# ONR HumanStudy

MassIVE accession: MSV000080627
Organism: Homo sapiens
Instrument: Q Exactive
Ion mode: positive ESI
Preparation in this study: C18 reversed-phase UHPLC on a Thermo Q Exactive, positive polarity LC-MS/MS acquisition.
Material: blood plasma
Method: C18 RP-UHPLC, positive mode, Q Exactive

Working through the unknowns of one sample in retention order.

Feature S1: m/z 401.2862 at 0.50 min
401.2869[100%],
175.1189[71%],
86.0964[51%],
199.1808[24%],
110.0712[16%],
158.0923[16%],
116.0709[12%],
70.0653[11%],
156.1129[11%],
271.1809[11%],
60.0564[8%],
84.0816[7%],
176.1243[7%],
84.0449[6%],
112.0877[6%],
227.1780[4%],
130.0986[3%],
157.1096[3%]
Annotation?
Likely isoleucylleucylarginine, CCC(C)C(N)C(=O)NC(CC(C)C)C(=O)NC(CCCN=C(N)N)C(=O)O or a close isomer (C18H36N6O4, [M+H]+). Class: Polypeptides. This scan alone may not settle the call. Estimated probability 0.87.
Assigned peaks: 70.0653 C4H8N+; 84.0449 C4H6NO+; 84.0816 C5H10N+; 86.0964 C5H12N+; 110.0712 C5H8N3+; 112.0877 C5H10N3+; 116.0709 C5H10NO2+; 156.1129 C7H14N3O+; 158.0923 C6H12N3O2+; 175.1189 C6H15N4O2+; 199.1808 C11H23N2O+; 401.2869 precursor
Possible structures for C18H36N6O4 [M+H]+ (probability): 0.30 leucylleucylarginine, CC(C)CC(N)C(=O)NC(CC(C)C)C(=O)NC(CCCN=C(N)N)C(=O)O; 0.04 isoleucylleucylarginine, CCC(C)C(N)C(=O)NC(CC(C)C)C(=O)NC(CCCN=C(N)N)C(=O)O; 0.03 leucylisoleucylarginine, CCC(C)C(NC(=O)C(N)CC(C)C)C(=O)NC(CCCN=C(N)N)C(=O)O; 0.63 something else

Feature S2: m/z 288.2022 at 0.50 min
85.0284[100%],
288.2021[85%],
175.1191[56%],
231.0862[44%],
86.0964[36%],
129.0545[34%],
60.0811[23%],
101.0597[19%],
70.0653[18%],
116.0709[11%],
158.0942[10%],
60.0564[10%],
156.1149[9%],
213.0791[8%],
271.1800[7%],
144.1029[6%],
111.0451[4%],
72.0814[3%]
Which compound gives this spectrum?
Ion C12H26N5O3+, likely [M+H]+ of C12H25N5O3; structure open. Class: Carboxylic acids and derivatives. Estimated probability 0.80.
Assigned peaks: 60.0811 C3H10N+; 70.0653 C4H8N+; 85.0284 C4H5O2+; 86.0964 C5H12N+; 101.0597 C5H9O2+; 116.0709 C5H10NO2+; 129.0545 C6H9O3+; 144.1029 C7H14NO2+; 175.1191 C6H15N4O2+; 288.2021 precursor
Possible structures for C12H25N5O3 [M+H]+ (probability): 0.22 isoleucylarginine, CCC(C)C(N)C(=O)NC(CCCN=C(N)N)C(=O)O; 0.11 LR dipeptide, CC(C)CC(N)C(=O)NC(CCCN=C(N)N)C(=O)O; 0.67 something else

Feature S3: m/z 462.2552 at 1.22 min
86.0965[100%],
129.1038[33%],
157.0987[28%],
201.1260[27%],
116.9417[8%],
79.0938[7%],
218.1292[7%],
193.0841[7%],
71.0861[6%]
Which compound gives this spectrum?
Small ions: 86.0965 C5H12N+, 71.0861 C5H11+. No confident formula. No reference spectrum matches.

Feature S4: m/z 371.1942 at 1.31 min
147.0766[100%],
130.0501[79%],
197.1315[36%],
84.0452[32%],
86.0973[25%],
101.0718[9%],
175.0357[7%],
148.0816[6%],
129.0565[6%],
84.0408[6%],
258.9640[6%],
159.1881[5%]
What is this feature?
Ion C16H27N4O6+, likely [M+H]+ of C16H26N4O6; structure open. Class: Carboxylic acids and derivatives. Estimated probability 0.77.
Assigned peaks: 84.0452 C4H6NO+; 86.0973 C5H12N+; 101.0718 C4H9N2O+; 130.0501 C5H8NO3+; 147.0766 C5H11N2O3+; 175.0357 C5H7N2O5+
Possible structures for C16H26N4O6 [M+H]+ (probability): 0.07 CC(C)CC(NC(=O)C1CCC(=O)N1)C(=O)NC(CCC(N)=O)C(=O)O (in silico); 0.05 CCC(C)C(NC(=O)C1CCC(=O)N1)C(=O)NC(CCC(N)=O)C(=O)O (in silico); 0.88 something else

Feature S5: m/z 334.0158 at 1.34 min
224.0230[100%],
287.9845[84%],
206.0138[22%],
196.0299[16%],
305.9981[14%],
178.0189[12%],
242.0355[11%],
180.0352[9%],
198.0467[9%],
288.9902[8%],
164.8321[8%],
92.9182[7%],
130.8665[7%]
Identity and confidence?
Tentative formulas, best first: C10H12N3O6S2+ (80% of fragment height). Top candidate: [M+H]+ of C10H11N3O6S2. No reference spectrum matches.

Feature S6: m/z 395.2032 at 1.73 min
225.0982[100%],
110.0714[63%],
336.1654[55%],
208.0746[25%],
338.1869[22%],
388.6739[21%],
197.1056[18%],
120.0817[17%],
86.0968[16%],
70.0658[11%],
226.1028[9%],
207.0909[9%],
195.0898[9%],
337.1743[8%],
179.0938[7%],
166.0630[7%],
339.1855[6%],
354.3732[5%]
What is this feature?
Ion C17H27N6O5+, likely [M+H]+ of C17H26N6O5; structure open. Estimated probability 0.72.
Assigned peaks: 70.0658 C4H8N+; 86.0968 C5H12N+; 110.0714 C5H8N3+; 120.0817 C8H10N+; 197.1056 C13H13N2+; 207.0909 C14H11N2+; 208.0746 C14H10NO+; 225.0982 C9H13N4O3+; 336.1654 C15H22N5O4+ (loss of C2H5NO)

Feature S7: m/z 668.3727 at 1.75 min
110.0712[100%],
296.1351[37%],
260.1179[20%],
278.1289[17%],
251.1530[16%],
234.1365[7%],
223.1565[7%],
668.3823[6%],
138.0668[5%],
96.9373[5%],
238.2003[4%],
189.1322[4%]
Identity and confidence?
Composition C29H50N9O9+; not identified further. Class: Polypeptides. This scan alone may not settle the call. Estimated probability 0.92.
Assigned peaks: 110.0712 C5H8N3+; 138.0668 C6H8N3O+; 238.2003 C7H24N7O2+; 251.1530 C17H19N2+; 278.1289 C17H16N3O+

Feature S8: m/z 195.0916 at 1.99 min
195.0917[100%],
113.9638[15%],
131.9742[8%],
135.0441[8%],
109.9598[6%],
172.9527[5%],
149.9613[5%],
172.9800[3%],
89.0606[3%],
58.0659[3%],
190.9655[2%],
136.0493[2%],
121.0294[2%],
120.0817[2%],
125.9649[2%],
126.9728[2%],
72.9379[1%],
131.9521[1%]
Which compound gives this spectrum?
Small ions: 120.0817 C8H10N+, 89.0606 C4H9O2+, 58.0659 C3H8N+. No confident formula. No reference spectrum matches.

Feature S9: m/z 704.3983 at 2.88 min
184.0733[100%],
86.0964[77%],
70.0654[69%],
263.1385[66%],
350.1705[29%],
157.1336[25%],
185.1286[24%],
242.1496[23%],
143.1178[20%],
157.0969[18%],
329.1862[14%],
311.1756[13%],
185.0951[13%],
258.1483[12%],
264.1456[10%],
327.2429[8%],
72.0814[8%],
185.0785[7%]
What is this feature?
Small ions: 86.0964 C5H12N+, 72.0814 C4H10N+, 70.0654 C4H8N+. No confident formula. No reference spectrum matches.

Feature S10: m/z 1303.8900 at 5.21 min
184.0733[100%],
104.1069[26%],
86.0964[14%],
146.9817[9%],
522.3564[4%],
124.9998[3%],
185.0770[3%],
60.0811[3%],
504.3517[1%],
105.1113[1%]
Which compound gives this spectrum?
Small ions: 104.1069 C5H14NO+, 86.0964 C5H12N+. No confident formula. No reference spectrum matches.

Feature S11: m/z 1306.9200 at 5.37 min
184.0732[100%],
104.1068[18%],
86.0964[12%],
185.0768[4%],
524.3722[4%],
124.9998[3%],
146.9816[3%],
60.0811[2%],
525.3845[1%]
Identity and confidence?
Small ions: 104.1068 C5H14NO+, 86.0964 C5H12N+. No confident formula. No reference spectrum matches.

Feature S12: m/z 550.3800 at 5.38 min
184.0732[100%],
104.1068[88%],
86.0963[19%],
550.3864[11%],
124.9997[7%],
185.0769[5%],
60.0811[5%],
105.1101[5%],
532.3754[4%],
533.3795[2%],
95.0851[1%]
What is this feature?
Small ions: 104.1068 C5H14NO+, 86.0963 C5H12N+, 60.0811 C3H10N+. No confident formula. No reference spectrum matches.

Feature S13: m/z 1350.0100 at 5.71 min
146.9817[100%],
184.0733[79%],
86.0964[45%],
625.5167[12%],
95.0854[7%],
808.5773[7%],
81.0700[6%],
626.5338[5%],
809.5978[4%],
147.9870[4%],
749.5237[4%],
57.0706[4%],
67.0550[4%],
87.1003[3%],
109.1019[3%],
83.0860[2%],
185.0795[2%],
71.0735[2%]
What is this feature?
Small ions: 95.0854 C7H11+, 86.0964 C5H12N+, 81.0700 C6H9+. No confident formula. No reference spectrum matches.

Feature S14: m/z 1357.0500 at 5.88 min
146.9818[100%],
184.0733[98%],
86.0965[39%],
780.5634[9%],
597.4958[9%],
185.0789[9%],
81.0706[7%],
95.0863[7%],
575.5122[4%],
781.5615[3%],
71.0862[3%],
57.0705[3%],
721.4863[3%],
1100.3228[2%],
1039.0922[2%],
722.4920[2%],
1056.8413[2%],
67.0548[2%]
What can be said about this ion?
Small ions: 95.0863 C7H11+, 86.0965 C5H12N+, 81.0706 C6H9+. No confident formula. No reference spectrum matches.

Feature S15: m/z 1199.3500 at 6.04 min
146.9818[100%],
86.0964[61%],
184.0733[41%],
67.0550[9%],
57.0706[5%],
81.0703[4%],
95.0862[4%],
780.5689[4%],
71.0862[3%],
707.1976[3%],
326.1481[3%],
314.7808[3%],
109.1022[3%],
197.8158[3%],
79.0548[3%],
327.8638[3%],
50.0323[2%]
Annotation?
Small ions: 86.0964 C5H12N+, 67.0550 C5H7+, 57.0706 C4H9+. No confident formula. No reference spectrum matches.

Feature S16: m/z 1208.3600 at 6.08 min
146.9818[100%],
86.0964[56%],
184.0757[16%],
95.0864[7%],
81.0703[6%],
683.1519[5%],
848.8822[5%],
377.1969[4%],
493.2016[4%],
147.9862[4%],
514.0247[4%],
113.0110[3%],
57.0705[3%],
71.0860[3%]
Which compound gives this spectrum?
Small ions: 95.0864 C7H11+, 86.0964 C5H12N+, 81.0703 C6H9+. No confident formula. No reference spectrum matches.

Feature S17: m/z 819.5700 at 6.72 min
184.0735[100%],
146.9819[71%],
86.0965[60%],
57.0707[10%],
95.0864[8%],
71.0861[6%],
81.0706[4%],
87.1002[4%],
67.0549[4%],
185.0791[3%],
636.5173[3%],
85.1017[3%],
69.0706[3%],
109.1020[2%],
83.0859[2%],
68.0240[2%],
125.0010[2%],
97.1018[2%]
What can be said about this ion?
Small ions: 95.0864 C7H11+, 86.0965 C5H12N+, 71.0861 C5H11+, 57.0707 C4H9+. No confident formula. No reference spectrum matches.
